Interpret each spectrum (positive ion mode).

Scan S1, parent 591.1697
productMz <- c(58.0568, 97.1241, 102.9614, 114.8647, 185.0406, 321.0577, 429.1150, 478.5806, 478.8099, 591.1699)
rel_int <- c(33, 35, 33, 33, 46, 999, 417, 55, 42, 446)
ann <- c(NA, NA, NA, NA, NA, "C13H14NaO8+", "C20H22NaO9+", NA, NA, "C26H32NaO14+ (precursor)")
Tentatively O=C(OCc1ccccc1)c1c(OC2OC(CO)C(O)C(O)C2O)cccc1OC1OC(CO)C(O)C(O)C1O or a related isomer (C26H32O14, [M+Na]+). (p = 0.52). Retention 4.8 min.
Structure candidates for C26H32O14 [M+Na]+, most likely first: O=C(OCc1ccccc1)c1c(OC2OC(CO)C(O)C(O)C2O)cccc1OC1OC(CO)C(O)C(O)C1O (0.21); O=C(OCc1ccccc1)c1cccc(OC2OC(CO)C(O)C(O)C2O)c1OC1OC(CO)C(O)C(O)C1O (0.03); none of these (0.76)

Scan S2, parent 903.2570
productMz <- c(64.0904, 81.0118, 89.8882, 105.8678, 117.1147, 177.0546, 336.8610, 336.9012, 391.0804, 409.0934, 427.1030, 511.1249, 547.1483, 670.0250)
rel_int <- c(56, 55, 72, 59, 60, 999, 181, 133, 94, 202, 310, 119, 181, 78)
ann <- c(NA, NA, NA, NA, NA, "C10H9O3+", NA, NA, "C22H15O7+", "C22H17O8+", "C22H19O9+", "C26H23O11+", NA, NA)
Likely formula C42H46O22 ([M+H]+, ion C42H47O22+). Likely class: Flavonoids. This scan alone may not settle the call. (p = 0.88). Retention 4.9 min.

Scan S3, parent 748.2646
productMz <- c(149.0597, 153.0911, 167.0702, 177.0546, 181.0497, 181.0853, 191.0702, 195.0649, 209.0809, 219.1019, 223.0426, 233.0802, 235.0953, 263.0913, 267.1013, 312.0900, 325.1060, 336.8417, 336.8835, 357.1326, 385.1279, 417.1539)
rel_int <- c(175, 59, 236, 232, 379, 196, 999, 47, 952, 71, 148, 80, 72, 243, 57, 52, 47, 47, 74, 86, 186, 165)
By mass alone: 153.0911 C9H13O2+. No confident formula. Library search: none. Retention 4.9 min.

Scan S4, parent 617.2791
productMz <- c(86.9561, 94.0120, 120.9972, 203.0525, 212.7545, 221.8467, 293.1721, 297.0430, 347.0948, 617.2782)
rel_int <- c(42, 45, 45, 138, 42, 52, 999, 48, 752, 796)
Tentative formulas, best first: C27H46NaO14+ (70% of fragment height). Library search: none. Retention 5.0 min.

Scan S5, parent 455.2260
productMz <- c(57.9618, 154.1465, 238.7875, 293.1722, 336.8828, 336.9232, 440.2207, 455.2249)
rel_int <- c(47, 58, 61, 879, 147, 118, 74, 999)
ann <- c(NA, NA, NA, "C15H26NaO4+", NA, NA, NA, "C21H36NaO9+ (precursor)")
Ion formula probably C21H36NaO9+. This scan alone may not settle the call. (p = 0.71). Retention 5.1 min.

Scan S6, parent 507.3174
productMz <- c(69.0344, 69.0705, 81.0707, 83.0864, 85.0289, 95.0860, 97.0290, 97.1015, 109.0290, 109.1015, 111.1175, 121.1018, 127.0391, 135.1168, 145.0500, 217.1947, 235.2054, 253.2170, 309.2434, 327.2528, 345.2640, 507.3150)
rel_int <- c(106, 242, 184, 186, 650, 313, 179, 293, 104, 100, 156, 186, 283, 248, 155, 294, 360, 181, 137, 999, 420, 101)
ann <- c("C4H5O+", "C5H9+", "C6H9+", "C6H11+", "C4H5O2+", "C7H11+", "C5H5O2+", "C7H13+", "C6H5O2+", "C8H13+", "C8H15+", "C9H13+", "C6H7O3+", "C10H15+", "C6H9O4+", "C16H25+", "C16H27O+", "C16H29O2+", "C19H33O3+", "C19H35O4+", "C19H37O5+", "C25H47O10+ (precursor)")
Ion formula probably C25H47O10+. (p = 0.77). Retention 5.2 min.

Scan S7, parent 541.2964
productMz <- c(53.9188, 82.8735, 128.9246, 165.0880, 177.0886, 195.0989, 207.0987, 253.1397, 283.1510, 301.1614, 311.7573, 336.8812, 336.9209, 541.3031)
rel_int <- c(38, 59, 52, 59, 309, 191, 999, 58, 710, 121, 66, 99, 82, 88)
ann <- c(NA, NA, NA, "C8H14NaO2+", "C9H14NaO2+", "C9H16NaO3+", "C10H16NaO3+", NA, "C13H24NaO5+", NA, NA, NA, NA, "C26H46NaO10+ (precursor)")
Ion formula probably C26H46NaO10+. This ion alone may not settle the call. (p = 0.54). Retention 5.5 min.

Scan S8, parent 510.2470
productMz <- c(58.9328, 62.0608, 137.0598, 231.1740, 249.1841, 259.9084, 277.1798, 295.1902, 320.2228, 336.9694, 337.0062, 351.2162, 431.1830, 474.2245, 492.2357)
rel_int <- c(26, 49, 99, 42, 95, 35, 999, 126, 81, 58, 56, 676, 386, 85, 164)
Precursor loses H2O to 492.2357. Tentative formulas, best first: C22H41NO10P+ (76% of fragment height); C27H37NNaO7+ (76% of fragment height); C24H41KNO8+ (76% of fragment height). Under C22H41NO10P+: assigned ions: 492.2357 C22H39NO9P+, 474.2245 C22H37NO8P+, 431.1830 C20H32O8P+, 351.2162 C20H31O5+, 320.2228 C19H30NO3+, 295.1902 C17H27O4+, 277.1798 C17H25O3+, 231.1740 C16H23O+, 137.0598 C8H9O2+, 62.0608 C2H8NO+. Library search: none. Retention 5.6 min.

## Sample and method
Source: Jatropha podagrica
MS platform: Orbitrap Fusion
Run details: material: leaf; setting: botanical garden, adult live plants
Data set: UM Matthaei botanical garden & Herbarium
Keywords: Plant peptides
